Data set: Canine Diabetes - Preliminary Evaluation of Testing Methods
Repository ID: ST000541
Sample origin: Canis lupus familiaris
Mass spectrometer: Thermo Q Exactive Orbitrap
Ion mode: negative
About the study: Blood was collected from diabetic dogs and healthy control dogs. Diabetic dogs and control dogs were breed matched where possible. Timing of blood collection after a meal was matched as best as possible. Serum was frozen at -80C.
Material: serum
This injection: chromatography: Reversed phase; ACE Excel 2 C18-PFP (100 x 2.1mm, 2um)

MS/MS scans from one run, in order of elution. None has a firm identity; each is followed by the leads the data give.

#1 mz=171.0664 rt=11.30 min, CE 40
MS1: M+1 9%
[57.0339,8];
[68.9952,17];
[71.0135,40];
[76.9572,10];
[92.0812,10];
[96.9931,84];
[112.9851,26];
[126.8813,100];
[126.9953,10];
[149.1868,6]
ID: C8H11O4-; most likely C8H12O4 as [M-H]-. No structure assigned. Much of the strong signal is not assigned to this ion.

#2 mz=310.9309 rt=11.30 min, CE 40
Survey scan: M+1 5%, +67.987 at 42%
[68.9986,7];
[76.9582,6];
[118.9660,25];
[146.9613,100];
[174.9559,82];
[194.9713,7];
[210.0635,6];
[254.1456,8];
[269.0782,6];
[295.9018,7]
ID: Likely inorganic or metal-containing ion.

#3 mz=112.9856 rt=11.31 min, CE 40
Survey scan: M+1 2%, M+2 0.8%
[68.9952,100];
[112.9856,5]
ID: [M-H]- of C2HF3O2, probably Trifluoroacetic acid, O=C(O)C(F)(F)F. Class: Carboxylic acids and derivatives.
Peaks:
68.9952 CF3- (CO2 lost)
112.9856 C2F3O2- (precursor)
Possible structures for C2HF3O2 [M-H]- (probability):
Trifluoroacetic acid, O=C(O)C(F)(F)F (81%)
something else (19%)

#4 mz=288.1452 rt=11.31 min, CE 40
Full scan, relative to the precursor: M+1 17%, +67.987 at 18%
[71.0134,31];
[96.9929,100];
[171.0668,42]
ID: [M-H]- of C13H23NO6, probably CC(C)(C)OC(=O)CC(NC(=O)OC(C)(C)C)C(=O)O. Class: Carboxylic acids and derivatives.
Peaks:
71.0134 C3H3O2-
96.9929 C4HO3- (C9H21NO3 lost)
171.0668 C8H11O4- from *C(CC(=O)OC(C)(C)C)C(=O)O
Possible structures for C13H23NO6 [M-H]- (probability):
CC(C)(C)OC(=O)CC(NC(=O)OC(C)(C)C)C(=O)O (77%)
Boc-d-asp-otbu, CC(C)(C)OC(=O)NC(CC(=O)O)C(=O)OC(C)(C)C (3%)
something else (20%)

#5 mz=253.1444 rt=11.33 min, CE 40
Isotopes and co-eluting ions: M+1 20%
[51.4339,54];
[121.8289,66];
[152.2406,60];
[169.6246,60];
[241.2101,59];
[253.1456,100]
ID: Composition C14H21O4-; not identified further. A better scan would help confirm this. Much of the strong signal is not assigned to this ion.

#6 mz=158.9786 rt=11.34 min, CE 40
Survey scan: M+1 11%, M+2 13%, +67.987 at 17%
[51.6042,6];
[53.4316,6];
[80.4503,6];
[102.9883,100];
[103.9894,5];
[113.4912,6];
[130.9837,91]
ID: Reads as magnesium adduct ion (MgC3H3O6-). A better scan would help confirm this.

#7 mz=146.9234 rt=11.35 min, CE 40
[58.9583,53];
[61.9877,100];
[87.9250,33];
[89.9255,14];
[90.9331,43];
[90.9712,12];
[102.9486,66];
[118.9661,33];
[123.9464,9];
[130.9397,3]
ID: Likely inorganic or metal-containing ion. The spectrum may be mixed.

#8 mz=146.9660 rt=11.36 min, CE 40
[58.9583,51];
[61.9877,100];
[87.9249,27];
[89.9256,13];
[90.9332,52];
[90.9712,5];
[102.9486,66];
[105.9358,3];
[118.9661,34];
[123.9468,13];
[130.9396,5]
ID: Likely inorganic or metal-containing ion. The spectrum may be mixed.
